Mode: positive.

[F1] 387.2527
387.252 [42] <C24H35O4+ (precursor)>; 385.223 [6]; 370.246 [30]; 369.242 [100] <C24H33O3+ (loss of H2O)>; 352.238 [12] <C24H32O2+•>; 351.233 [22]; 333.217 [11]; 324.242 [18];
323.236 [50] <C23H31O+ (loss of CH2O2 + H2O)>; 199.146 [12] <C15H19+>; 185.129 [6]; 171.117 [13] <C13H15+>; 163.112 [5] <C11H15O+>; 161.097 [8]; 159.112 [5]; 157.102 [6];
147.115 [9]; 143.085 [6] <C11H11+>; 131.085 [7] <C10H11+>; 123.079 [14] <C8H11O+>; 109.064 [16] <C7H9O+>; 97.063 [12]
Interpretation: [M+H]+ of C24H34O4; a weak lead is 3,12-Dioxochol-4-en-24-oic Acid, CC(CCC(=O)O)C1CCC2C3CCC4=CC(=O)CCC4(C)C3CC(=O)C12C or something close to it. Observed at 3.7 min.
Chance of each structure for C24H34O4 [M+H]+: 3,12-Dioxochol-4-en-24-oic Acid, CC(CCC(=O)O)C1CCC2C3CCC4=CC(=O)CCC4(C)C3CC(=O)C12C: 0.40; CC12CCC(=O)C=C1CCC1C2CCC2(C)C1C1CCC1C2(O)CCC(=O)O: 0.03; none of these: 0.57

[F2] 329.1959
189.164 [4]; 167.145 [5]; 150.135 [13]; 149.132 [100] <C11H17+>; 122.104 [3]; 121.100 [14] <C9H13+>; 108.088 [6]; 107.085 [38] <C8H11+>;
105.070 [3]; 95.086 [2]; 93.069 [18] <C7H9+>; 91.054 [3]; 85.063 [3]; 83.084 [3]; 81.069 [6] <C6H9+>; 79.053 [7] <C6H7+>
Interpretation: Ion C17H29O6+, likely [M+H]+ of C17H28O6; structure open. Observed at 4.1 min.

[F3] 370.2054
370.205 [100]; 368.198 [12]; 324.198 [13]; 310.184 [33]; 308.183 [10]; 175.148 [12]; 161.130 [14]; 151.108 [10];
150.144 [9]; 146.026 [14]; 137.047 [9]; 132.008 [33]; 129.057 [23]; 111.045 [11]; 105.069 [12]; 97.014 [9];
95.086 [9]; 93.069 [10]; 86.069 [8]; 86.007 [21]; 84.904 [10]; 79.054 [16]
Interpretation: Losses from the precursor: CH2O2 to 324.198. Small ions: 105.069 C8H9+, 95.086 C7H11+, 79.054 C6H7+. Observed at 3.6 min.

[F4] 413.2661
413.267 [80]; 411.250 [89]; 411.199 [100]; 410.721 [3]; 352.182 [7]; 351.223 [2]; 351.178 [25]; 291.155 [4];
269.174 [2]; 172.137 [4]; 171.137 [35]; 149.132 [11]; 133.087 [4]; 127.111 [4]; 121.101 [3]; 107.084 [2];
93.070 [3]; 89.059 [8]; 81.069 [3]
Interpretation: Small ions: 171.137 C10H19O2+, 149.132 C11H17+, 89.059 C4H9O2+. Observed at 4.0 min.

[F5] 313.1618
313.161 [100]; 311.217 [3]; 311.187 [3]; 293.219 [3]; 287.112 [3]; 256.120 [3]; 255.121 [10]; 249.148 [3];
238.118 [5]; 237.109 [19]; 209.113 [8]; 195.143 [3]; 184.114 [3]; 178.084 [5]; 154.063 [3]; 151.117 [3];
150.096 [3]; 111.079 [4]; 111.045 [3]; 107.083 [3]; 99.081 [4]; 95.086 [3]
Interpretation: Tentative composition C14H26NaO6+. Observed at 3.8 min.

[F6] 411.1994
411.199 [100] <C19H32NaO8+ (precursor)>; 409.220 [33]; 352.182 [6]; 351.177 [25] <C17H28NaO6+ (loss of C2H4O2)>; 350.196 [2]; 349.198 [6] <C18H30NaO5+ (loss of CH2O3)>; 329.203 [2]; 291.156 [3] <C15H24NaO4+>;
289.176 [2] <C16H26NaO3+>; 189.163 [3] <C14H21+>; 171.136 [2]; 150.139 [2]; 149.132 [27] <C11H17+>; 135.081 [2] <C9H11O+>; 133.101 [2] <C10H13+>; 121.100 [3];
119.085 [4] <C9H11+>; 107.085 [8] <C8H11+>; 105.069 [2] <C8H9+>; 95.085 [2] <C7H11+>; 93.069 [6] <C7H9+>; 79.054 [4] <C6H7+>
Interpretation: Ion C19H32NaO8+, likely [M+Na]+ of C19H32O8; structure open. Observed at 4.1 min.

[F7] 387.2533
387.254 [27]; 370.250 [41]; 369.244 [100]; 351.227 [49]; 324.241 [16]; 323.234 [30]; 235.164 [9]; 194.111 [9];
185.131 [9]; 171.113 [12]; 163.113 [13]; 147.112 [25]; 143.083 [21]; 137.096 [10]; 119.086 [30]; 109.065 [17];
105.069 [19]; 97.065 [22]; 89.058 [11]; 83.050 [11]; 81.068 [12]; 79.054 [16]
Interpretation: Ion C24H35O4+, likely [M+H]+ of C24H34O4; structure open. Observed at 3.7 min.

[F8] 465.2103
465.208 [100] <C22H34NaO9+ (precursor)>; 463.347 [6]; 462.282 [6]; 407.208 [15]; 405.188 [31]; 327.188 [5]; 265.182 [5]; 249.187 [7];
205.160 [5]; 203.140 [5] <C12H20NaO+>; 148.119 [6]; 147.116 [25] <C11H15+>; 145.100 [6] <C11H13+>; 121.101 [5] <C9H13+>; 119.083 [21]; 117.091 [6] <C6H13O2+>;
115.052 [6]; 107.085 [7] <C8H11+>; 105.067 [6]; 101.057 [10]; 93.069 [7] <C7H9+>; 91.051 [7]
Interpretation: Composition C22H34NaO9+; not identified further. A better scan would help confirm this. Observed at 3.7 min.

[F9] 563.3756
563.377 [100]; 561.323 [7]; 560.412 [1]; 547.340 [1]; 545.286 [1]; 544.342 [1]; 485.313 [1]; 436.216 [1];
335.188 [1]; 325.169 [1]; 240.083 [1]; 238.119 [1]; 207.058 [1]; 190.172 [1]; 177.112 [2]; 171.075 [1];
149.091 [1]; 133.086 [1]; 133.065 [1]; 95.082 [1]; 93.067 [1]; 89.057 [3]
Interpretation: Small ions: 171.075 C7H11N2O3+, 149.091 C5H13N2O3+, 133.086 C6H13O3+. Observed at 3.6 min.

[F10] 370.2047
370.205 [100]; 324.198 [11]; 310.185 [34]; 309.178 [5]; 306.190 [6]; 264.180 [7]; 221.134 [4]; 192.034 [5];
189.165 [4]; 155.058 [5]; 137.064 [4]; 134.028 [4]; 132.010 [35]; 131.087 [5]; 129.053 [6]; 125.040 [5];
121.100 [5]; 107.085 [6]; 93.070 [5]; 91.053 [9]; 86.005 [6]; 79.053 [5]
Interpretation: Losses from the precursor: CH2O2 to 324.198. Small ions: 121.100 C9H13+, 107.085 C8H11+, 93.070 C7H9+. Observed at 3.6 min.

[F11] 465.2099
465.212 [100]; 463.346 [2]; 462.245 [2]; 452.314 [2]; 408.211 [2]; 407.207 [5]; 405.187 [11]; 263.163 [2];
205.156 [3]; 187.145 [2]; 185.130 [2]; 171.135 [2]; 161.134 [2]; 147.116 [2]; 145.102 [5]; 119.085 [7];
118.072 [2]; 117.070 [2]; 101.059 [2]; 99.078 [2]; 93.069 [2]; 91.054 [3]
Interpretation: Losses from the precursor: C2H4O2 to 405.187. Small ions: 147.116 C11H15+, 119.085 C9H11+, 117.070 C9H9+, 93.069 C7H9+, 91.054 C7H7+. Observed at 3.7 min.

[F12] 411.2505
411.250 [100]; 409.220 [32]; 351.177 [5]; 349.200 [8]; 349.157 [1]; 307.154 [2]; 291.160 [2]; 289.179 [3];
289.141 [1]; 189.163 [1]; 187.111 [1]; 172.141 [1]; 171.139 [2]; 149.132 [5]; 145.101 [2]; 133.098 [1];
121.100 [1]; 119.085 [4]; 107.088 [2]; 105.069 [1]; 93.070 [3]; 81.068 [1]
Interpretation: Composition C24H36NaO4+; not identified further. This ion alone may not settle the call. Observed at 4.0 min.

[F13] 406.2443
349.201 [2]; 330.200 [4]; 329.197 [15]; 327.215 [3]; 270.180 [2]; 269.173 [9] <C15H25O4+>; 267.197 [5]; 209.154 [7];
207.175 [3]; 189.162 [5]; 167.144 [3]; 150.135 [12]; 149.132 [100] <C11H17+>; 121.102 [10]; 108.090 [2]; 107.085 [17] <C8H11+>;
93.069 [9] <C7H9+>; 81.068 [8]; 79.053 [5]
Interpretation: Ion C19H36NO8+, likely [M+NH4]+ of C19H32O8; structure open. This ion alone may not settle the call. Observed at 4.1 min.

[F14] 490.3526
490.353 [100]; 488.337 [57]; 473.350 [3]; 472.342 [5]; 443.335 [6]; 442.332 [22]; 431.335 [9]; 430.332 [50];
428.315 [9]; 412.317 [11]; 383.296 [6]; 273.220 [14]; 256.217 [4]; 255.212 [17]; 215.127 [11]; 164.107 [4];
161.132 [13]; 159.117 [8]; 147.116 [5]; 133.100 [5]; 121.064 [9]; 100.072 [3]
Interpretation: Ion C29H48NO5+, likely [M+H]+ of C29H47NO5; structure open. Observed at 3.6 min.

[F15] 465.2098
465.208 [100] <C22H34NaO9+ (precursor)>; 463.298 [7]; 407.201 [5] <C20H32NaO7+ (loss of C2H2O2)>; 406.190 [4]; 405.190 [16] <C22H29O7+ (loss of H5NaO2)>; 345.163 [3]; 285.141 [2]; 264.171 [3] <C16H24O3+•>;
225.128 [2]; 205.157 [6] <C14H21O+>; 203.141 [2]; 201.165 [2]; 187.147 [3] <C14H19+>; 147.117 [5] <C11H15+>; 145.100 [2] <C11H13+>; 144.094 [2];
143.085 [3] <C11H11+>; 131.085 [2] <C10H11+>; 121.100 [4] <C9H13+>; 119.083 [6]; 101.058 [6]; 95.085 [2] <C7H11+>
Interpretation: Tentative composition C22H34NaO9+. Observed at 3.7 min.

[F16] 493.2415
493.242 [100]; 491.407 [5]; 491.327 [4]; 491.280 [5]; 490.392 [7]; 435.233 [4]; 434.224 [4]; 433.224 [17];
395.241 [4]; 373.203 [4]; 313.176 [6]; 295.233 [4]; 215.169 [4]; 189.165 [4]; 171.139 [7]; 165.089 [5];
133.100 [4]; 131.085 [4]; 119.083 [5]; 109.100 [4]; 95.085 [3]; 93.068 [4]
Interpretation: Losses from the precursor: C6H12O6 to 313.176. Small ions: 133.100 C10H13+, 131.085 C10H11+, 109.100 C8H13+, 95.085 C7H11+. Observed at 4.1 min.

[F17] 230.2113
230.211 [100] <C13H28NO2+ (precursor)>; 222.824 [5]; 213.202 [6]; 212.203 [26]; 209.117 [5]; 203.222 [7]; 202.216 [77] <C12H28NO+ (loss of CO)>; 184.997 [5];
184.205 [2]; 157.101 [3]; 157.075 [4]; 155.139 [4]; 149.097 [4]; 129.057 [3]
Interpretation: Ion C13H28NO2+, likely [M+H]+ of C13H27NO2; structure open. A better scan would help confirm this. Observed at 4.1 min.

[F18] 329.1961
327.222 [2]; 286.281 [2]; 207.173 [3]; 189.165 [9]; 150.136 [19]; 149.131 [100] <C11H17+>; 147.118 [5]; 133.099 [3];
123.118 [2]; 122.101 [5]; 121.101 [17] <C9H13+>; 119.085 [4] <C9H11+>; 109.099 [5]; 108.089 [4]; 107.085 [26] <C8H11+>; 105.065 [2];
95.084 [6]; 94.073 [4]; 93.068 [26]; 83.084 [5] <C6H11+>; 81.069 [5] <C6H9+>; 79.053 [11]
Interpretation: Ion C17H29O6+, likely [M+H]+ of C17H28O6; structure open. A better scan would help confirm this. Observed at 4.1 min.

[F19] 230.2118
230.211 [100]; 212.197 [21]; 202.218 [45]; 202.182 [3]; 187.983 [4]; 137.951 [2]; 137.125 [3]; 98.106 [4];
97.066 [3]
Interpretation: Composition C13H28NO2+; not identified further. A better scan would help confirm this. Observed at 4.1 min.

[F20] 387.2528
387.253 [51] <C24H35O4+ (precursor)>; 370.246 [28]; 369.242 [100] <C24H33O3+ (loss of H2O)>; 352.236 [11]; 351.230 [36] <C24H31O2+ (loss of 2 H2O)>; 334.221 [5]; 333.221 [11]; 324.239 [18];
323.237 [50]; 199.147 [6] <C15H19+>; 187.148 [5] <C14H19+>; 159.115 [5] <C12H15+>; 157.102 [6]; 147.117 [6] <C11H15+>; 145.101 [7] <C11H13+>; 133.101 [5] <C10H13+>;
123.079 [9] <C8H11O+>; 121.064 [5] <C8H9O+>; 119.085 [5] <C9H11+>; 109.064 [14] <C7H9O+>; 97.064 [20] <C6H9O+>; 93.069 [5] <C7H9+>
Interpretation: [M+H]+ of C24H34O4; a weak lead is 3,12-Dioxochol-4-en-24-oic Acid, CC(CCC(=O)O)C1CCC2C3CCC4=CC(=O)CCC4(C)C3CC(=O)C12C or something close to it. Class: Steroids and steroid derivatives. Observed at 3.7 min.
Chance of each structure for C24H34O4 [M+H]+: 3,12-Dioxochol-4-en-24-oic Acid, CC(CCC(=O)O)C1CCC2C3CCC4=CC(=O)CCC4(C)C3CC(=O)C12C: 0.40; CC12CCC(=O)C=C1CCC1C2CCC2(C)C1C1CCC1C2(O)CCC(=O)O: 0.03; none of these: 0.57

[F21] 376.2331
376.232 [15] <C18H34NO7+ (precursor)>; 374.263 [15]; 356.262 [10]; 300.191 [20]; 299.186 [57]; 239.163 [100] <C14H23O3+>; 237.147 [13]; 179.143 [31];
177.129 [11]; 162.132 [14]; 161.131 [78] <C12H17+>; 151.112 [11]; 139.112 [18]; 135.117 [21] <C10H15+>; 129.072 [17]; 122.107 [10];
121.101 [89] <C9H13+>; 119.085 [23] <C9H11+>; 105.065 [10]; 95.085 [13] <C7H11+>; 91.051 [12]; 79.054 [11] <C6H7+>
Interpretation: Tentative composition C18H34NO7+. Observed at 3.6 min.

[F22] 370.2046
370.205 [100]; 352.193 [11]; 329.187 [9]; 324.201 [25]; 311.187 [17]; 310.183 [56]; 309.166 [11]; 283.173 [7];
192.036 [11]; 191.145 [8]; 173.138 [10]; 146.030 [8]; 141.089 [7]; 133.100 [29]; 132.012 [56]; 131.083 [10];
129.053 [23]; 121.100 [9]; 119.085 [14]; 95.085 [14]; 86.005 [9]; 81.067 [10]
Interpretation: Tentative composition C19H32NO4S+. Observed at 3.6 min.

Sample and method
Species: Homo sapiens
MS platform: maXis
Sample: material: feces (swab extract); extract: 90% ethanol-water
Data set: AMG Veg 500 09222016
